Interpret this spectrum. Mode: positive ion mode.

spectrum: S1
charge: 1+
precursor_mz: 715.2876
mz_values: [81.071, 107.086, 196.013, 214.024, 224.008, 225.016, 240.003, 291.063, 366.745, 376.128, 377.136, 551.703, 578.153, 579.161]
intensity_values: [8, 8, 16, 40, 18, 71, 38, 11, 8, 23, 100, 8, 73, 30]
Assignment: Ion formula probably C42H44NaO9+. This ion alone may not settle the call. Retention time: 7.2 min.
Fragment ions: 81.071: C6H9+; 107.086: C8H11+; 214.024: C10H7NaO4+•; 225.016: C11H6NaO4+; 291.063: C16H12NaO4+; 376.128: C21H21NaO5+•; 377.136: C21H22NaO5+; 578.153: C32H27NaO9+•; 579.161: C32H28NaO9+ loss of C10H16

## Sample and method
Sample origin: Homo sapiens
Mass spectrometer: Q Exactive
Sample: time: visit T1; method: C18 reverse phase, ESI positive, Q Exactive; clinical group: rheumatoid arthritis; material: feces; extract: methanol-water (1:1); treatment: anti-inflammatory diet
Data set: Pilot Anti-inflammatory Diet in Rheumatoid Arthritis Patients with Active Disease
